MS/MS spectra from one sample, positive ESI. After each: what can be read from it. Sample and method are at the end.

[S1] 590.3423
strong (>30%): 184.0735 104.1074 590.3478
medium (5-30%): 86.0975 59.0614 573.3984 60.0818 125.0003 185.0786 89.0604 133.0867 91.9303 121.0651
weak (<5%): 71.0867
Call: Likely formula C29H52NO9P ([M+H]+, ion C29H53NO9P+). Retention time: 216 s.
Assigned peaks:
- 60.0818 = C3H10N+
- 71.0867 = C5H11+
- 86.0975 = C5H12N+
- 89.0604 = C4H9O2+
- 104.1074 = C5H14NO+
- 121.0651 = C8H9O+
- 125.0003 = C2H6O4P+
- 133.0867 = C6H13O3+
- 184.0735 = C5H15NO4P+
- 590.3478 = C29H53NO9P+ precursor
Candidates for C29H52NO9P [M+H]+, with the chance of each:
- CCCCCCC=CC1C2CC(OO2)C1CC=CCCCCC(=O)OC(CO)COP(=O)([O-])OCC[N+](C)(C)C (in silico), p=0.04
- C=CC1(C)CC(=O)C2C3(C)CCCC(C)(C)C3C(O)C(OCC(COP(=O)([O-])OCC[N+](C)(C)C)OC)C2(C)O1, p=0.04
- something else, p=0.92

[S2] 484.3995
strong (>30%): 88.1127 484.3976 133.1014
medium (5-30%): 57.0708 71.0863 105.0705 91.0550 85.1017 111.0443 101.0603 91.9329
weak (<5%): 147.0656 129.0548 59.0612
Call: Formula candidates: C28H54NO5+ 0.76. Assuming C28H54NO5+: assigned ions: 147.0656 C6H11O4+, 133.1014 C10H13+, 129.0548 C6H9O3+, 111.0443 C6H7O2+, 105.0705 C8H9+, 101.0603 C5H9O2+, 91.0550 C7H7+, 88.1127 C5H14N+, 85.1017 C6H13+, 71.0863 C5H11+, 57.0708 C4H9+. Retention time: 218 s.

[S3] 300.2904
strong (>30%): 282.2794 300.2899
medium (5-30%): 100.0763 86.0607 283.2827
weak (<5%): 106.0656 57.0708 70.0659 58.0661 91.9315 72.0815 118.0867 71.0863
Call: Tentatively the lipid SPB 18:1;O2 (C18H37NO2, [M+H]+). Retention time: 221 s.
Assigned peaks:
- 86.0607 = C4H8NO+
- 100.0763 = C5H10NO+
- 282.2794 = C18H36NO+ loss of H2O
- 300.2899 = C18H38NO2+ precursor

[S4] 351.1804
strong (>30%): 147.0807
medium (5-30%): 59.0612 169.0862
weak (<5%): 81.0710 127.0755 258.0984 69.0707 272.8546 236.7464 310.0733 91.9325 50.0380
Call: Low-mass fragments fit 59.0612 C2H7N2+. Formula candidates: C20H23N4O2+ 0.19. Retention time: 226 s.

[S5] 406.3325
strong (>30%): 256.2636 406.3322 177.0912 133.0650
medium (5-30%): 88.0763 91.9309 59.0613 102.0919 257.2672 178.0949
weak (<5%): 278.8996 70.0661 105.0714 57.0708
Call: Tentative composition C25H44NO3+. Another ion of the same compound would help confirm this. Retention time: 228 s.
Assigned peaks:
- 57.0708 = C4H9+
- 70.0661 = C4H8N+
- 88.0763 = C4H10NO+
- 102.0919 = C5H12NO+
- 105.0714 = C8H9+
- 133.0650 = C9H9O+
- 177.0912 = C11H13O2+
- 256.2636 = C16H34NO+
- 406.3322 = C25H44NO3+ precursor

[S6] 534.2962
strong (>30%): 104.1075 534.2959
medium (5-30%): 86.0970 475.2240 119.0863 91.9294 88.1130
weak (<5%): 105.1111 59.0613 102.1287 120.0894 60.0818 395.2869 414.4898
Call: Probably LPC 16:0, C24H50NO7P, as [M+K]+. Retention time: 235 s.
Assigned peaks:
- 86.0970 = C5H12N+
- 88.1130 = C5H14N+
- 104.1075 = C5H14NO+
- 119.0863 = C9H11+
- 475.2240 = C21H41KO7P+ loss of C3H9N
- 534.2959 = C24H50KNO7P+ precursor

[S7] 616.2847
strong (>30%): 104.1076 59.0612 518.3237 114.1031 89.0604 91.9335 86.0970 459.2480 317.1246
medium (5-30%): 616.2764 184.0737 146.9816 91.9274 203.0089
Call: Low-mass fragments fit 104.1076 C5H14NO+, 89.0604 C4H9O2+, 86.0970 C5H12N+, 59.0612 C2H7N2+. Commonly read as 104.1076 (choline), 89.0604 (polyethylene glycol unit), though other structures fit. Retention time: 238 s.

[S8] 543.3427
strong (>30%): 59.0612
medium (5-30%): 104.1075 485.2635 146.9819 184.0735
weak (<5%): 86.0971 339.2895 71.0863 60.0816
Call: Low-mass fragments fit 104.1075 C5H14NO+, 59.0612 C2H7N2+. Commonly read as 104.1075 (choline), though other structures fit. Formula candidates: C31H47N2O6+ 0.44. Retention time: 243 s.

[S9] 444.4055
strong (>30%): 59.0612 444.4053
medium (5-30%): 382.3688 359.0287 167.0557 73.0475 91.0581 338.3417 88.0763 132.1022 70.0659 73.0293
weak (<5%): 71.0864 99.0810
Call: Low-mass fragments fit 88.0763 C4H10NO+, 73.0293 C3H5O2+, 70.0659 C4H8N+, 59.0612 C2H7N2+. Retention time: 244 s.

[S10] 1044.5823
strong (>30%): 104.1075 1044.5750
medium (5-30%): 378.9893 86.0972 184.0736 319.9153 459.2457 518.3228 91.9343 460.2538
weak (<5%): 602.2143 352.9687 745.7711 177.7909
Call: Low-mass fragments fit 104.1075 C5H14NO+, 86.0972 C5H12N+. Commonly read as 104.1075 (choline), though other structures fit. Retention time: 244 s.

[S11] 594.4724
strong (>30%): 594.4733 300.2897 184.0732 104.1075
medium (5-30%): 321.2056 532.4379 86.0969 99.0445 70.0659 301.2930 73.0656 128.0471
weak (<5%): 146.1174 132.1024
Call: Low-mass fragments fit 104.1075 C5H14NO+, 86.0969 C5H12N+, 70.0659 C4H8N+. Commonly read as 104.1075 (choline), 70.0659 (proline immonium), though other structures fit. Retention time: 252 s.

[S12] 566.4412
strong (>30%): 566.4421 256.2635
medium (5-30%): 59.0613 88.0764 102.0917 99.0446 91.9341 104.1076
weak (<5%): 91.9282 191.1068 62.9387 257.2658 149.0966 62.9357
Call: Tentatively Ropivacaine, CCCN1CCCCC1C(=O)Nc1c(C)cccc1C (C17H26N2O, [2M+NH4]+). Another ion of the same compound would help confirm this. Retention time: 252 s.
Assigned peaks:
- 59.0613 = C2H7N2+
- 88.0764 = C4H10NO+
- 99.0446 = C5H7O2+
- 102.0917 = C5H12NO+
- 104.1076 = C5H14NO+
- 149.0966 = C10H13O+
- 191.1068 = C12H15O2+
- 256.2635 = C16H34NO+
- 566.4421 = C34H56N5O2+ precursor

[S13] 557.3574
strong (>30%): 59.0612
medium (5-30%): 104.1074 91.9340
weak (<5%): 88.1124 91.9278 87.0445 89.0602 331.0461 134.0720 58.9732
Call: Low-mass fragments fit 104.1074 C5H14NO+, 59.0612 C2H7N2+. Formula candidates: C32H49N2O6+ 0.12. Retention time: 255 s.

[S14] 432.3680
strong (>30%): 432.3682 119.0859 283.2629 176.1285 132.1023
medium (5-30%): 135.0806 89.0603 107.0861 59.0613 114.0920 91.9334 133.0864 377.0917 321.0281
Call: Likely formula C24H49NO5 ([M+H]+, ion C24H50NO5+). Retention time: 271 s.
Assigned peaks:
- 107.0861 = C8H11+
- 114.0920 = C6H12NO+
- 119.0859 = C9H11+
- 132.1023 = C6H14NO2+
- 135.0806 = C9H11O+
- 176.1285 = C8H18NO3+
- 283.2629 = C18H35O2+
- 432.3682 = C24H50NO5+ precursor
Candidates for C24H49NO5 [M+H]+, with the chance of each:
- CCCCCCCCCCCCCCCC(=O)OCCN(CCO)CCOCCO (in silico), p=0.13
- CCCCCCCCCCCCCCCC(=O)OCCOCCN(CCO)CCO (in silico), p=0.04
- something else, p=0.83

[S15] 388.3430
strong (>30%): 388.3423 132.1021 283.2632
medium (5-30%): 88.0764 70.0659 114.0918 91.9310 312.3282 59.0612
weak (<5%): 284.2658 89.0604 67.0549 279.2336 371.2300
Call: Tentatively 2-[bis(2-hydroxyethyl)amino]ethyl hexadecanoate, CCCCCCCCCCCCCCCC(=O)OCCN(CCO)CCO or a related isomer (C22H45NO4, [M+H]+). Retention time: 278 s.
Assigned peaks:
- 70.0659 = C4H8N+
- 88.0764 = C4H10NO+
- 114.0918 = C6H12NO+
- 132.1021 = C6H14NO2+
- 283.2632 = C18H35O2+
- 312.3282 = C20H42NO+ loss of C2H4O3
- 388.3423 = C22H46NO4+ precursor
Candidates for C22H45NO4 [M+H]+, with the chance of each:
- 2-[bis(2-hydroxyethyl)amino]ethyl hexadecanoate, CCCCCCCCCCCCCCCC(=O)OCCN(CCO)CCO, p=0.54
- something else, p=0.46

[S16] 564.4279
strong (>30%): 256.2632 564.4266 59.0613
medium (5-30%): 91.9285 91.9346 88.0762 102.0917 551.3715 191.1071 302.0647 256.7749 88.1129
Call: Low-mass fragments fit 88.1129 C5H14N+, 88.0762 C4H10NO+, 59.0613 C2H7N2+. Retention time: 278 s.

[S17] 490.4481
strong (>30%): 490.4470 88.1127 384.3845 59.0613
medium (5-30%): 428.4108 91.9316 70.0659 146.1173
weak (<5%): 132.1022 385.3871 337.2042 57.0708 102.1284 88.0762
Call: Low-mass fragments fit 102.1284 C6H16N+, 88.1127 C5H14N+, 70.0659 C4H8N+, 59.0613 C2H7N2+, 57.0708 C4H9+. Retention time: 280 s.

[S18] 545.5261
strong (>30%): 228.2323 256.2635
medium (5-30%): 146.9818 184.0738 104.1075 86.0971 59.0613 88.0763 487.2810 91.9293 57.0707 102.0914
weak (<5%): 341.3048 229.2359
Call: Tentative composition C32H69N2O4+. Another ion of the same compound would help confirm this. Retention time: 284 s.
Assigned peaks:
- 57.0707 = C4H9+
- 59.0613 = C2H7N2+
- 86.0971 = C5H12N+
- 88.0763 = C4H10NO+
- 102.0914 = C5H12NO+
- 104.1075 = C5H14NO+
- 228.2323 = C14H30NO+
- 256.2635 = C16H34NO+

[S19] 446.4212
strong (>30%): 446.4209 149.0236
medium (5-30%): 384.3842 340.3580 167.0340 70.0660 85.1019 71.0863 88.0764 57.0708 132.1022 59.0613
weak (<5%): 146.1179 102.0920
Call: Tentative composition C26H56NO4+. Retention time: 285 s.
Assigned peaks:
- 57.0708 = C4H9+
- 70.0660 = C4H8N+
- 71.0863 = C5H11+
- 85.1019 = C6H13+
- 88.0764 = C4H10NO+
- 102.0920 = C5H12NO+
- 132.1022 = C6H14NO2+
- 146.1179 = C7H16NO2+
- 340.3580 = C22H46NO+
- 384.3842 = C24H50NO2+ loss of C2H6O2
- 446.4209 = C26H56NO4+ precursor

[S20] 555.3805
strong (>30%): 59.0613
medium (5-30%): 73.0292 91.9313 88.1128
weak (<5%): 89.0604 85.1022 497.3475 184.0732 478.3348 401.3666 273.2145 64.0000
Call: Low-mass fragments fit 88.1128 C5H14N+, 73.0292 C3H5O2+, 59.0613 C2H7N2+. Retention time: 285 s.

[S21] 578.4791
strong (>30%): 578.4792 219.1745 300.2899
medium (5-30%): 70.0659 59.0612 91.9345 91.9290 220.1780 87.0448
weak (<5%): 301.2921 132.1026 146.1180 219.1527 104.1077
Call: Low-mass fragments fit 87.0448 C4H7O2+, 70.0659 C4H8N+, 59.0612 C2H7N2+. Retention time: 291 s.

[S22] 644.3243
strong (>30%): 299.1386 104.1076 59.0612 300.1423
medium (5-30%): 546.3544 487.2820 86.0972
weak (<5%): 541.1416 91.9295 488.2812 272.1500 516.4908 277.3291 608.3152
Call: Low-mass fragments fit 104.1076 C5H14NO+, 86.0972 C5H12N+, 59.0612 C2H7N2+. Commonly read as 104.1076 (choline), though other structures fit. Retention time: 302 s.

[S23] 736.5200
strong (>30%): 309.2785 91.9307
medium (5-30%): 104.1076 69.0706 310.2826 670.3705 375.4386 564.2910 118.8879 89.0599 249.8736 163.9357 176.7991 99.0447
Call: Tentative composition C38H74NO12+. Retention time: 306 s.
Assigned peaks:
- 69.0706 = C5H9+
- 89.0599 = C4H9O2+
- 99.0447 = C5H7O2+
- 309.2785 = C20H37O2+

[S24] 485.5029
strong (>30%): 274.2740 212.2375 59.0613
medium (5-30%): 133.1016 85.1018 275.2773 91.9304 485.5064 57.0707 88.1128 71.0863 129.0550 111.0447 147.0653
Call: Low-mass fragments fit 133.1016 C10H13+, 88.1128 C5H14N+, 85.1018 C6H13+, 71.0863 C5H11+, 59.0613 C2H7N2+, 57.0707 C4H9+. Formula candidates: C30H65N2O2+ 0.34. Retention time: 308 s.

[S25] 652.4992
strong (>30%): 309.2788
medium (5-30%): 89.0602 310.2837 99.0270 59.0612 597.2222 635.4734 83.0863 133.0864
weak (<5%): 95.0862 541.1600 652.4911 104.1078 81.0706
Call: Tentatively CCCCCCCCC=CCCCCCCCC(=O)OCCOCCOCCOCCOCCOCCOCCOCCO or a related isomer (C34H66O10, [M+NH4]+). Class: Fatty Acyls. Retention time: 318 s.
Assigned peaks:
- 83.0863 = C6H11+
- 309.2788 = C20H37O2+
- 635.4734 = C34H67O10+ loss of NH3
Candidates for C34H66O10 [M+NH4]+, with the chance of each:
- CCCCCCCCC=CCCCCCCCC(=O)OCCOCCOCCOCCOCCOCCOCCOCCO, p=0.56
- something else, p=0.44

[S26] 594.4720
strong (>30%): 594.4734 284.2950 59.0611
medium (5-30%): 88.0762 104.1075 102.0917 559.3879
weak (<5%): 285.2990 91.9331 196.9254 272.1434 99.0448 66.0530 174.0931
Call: Low-mass fragments fit 104.1075 C5H14NO+, 88.0762 C4H10NO+, 59.0611 C2H7N2+. Retention time: 318 s.

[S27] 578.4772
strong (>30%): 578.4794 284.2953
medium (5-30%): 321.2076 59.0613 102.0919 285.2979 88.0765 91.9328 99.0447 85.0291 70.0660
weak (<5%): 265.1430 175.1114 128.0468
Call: Formula candidates: C35H64NO5+ 0.88. Assuming C35H64NO5+: fragment formulas: 321.2076 C19H29O4+, 284.2953 C18H38NO+, 265.1430 C15H21O4+, 102.0919 C5H12NO+, 99.0447 C5H7O2+, 88.0765 C4H10NO+, 85.0291 C4H5O2+, 70.0660 C4H8N+. Retention time: 322 s.

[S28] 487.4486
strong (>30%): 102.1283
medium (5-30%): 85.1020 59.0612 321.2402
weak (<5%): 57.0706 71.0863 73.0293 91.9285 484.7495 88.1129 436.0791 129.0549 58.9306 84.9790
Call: Formula candidates: C28H59N2O4+ 0.57. Assuming C28H59N2O4+: peaks explained: 102.1283 C6H16N+, 85.1020 C6H13+, 71.0863 C5H11+, 59.0612 C2H7N2+, 57.0706 C4H9+. Retention time: 339 s.

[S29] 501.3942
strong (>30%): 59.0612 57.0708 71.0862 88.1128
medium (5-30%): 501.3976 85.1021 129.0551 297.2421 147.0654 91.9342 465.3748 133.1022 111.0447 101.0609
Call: Losses from the precursor: 2 H2O to 465.3748. Low-mass fragments fit 133.1022 C10H13+, 101.0609 C5H9O2+, 88.1128 C5H14N+, 85.1021 C6H13+, 71.0862 C5H11+, 59.0612 C2H7N2+, 57.0708 C4H9+. Retention time: 341 s.

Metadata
Sample origin: Homo sapiens
Acquired on: Q-Exactive
Preparation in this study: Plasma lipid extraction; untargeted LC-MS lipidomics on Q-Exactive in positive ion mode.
Clinical group: early-stage lung cancer
Material: plasma
Method: positive mode LC-MS, Q-Exactive
Study: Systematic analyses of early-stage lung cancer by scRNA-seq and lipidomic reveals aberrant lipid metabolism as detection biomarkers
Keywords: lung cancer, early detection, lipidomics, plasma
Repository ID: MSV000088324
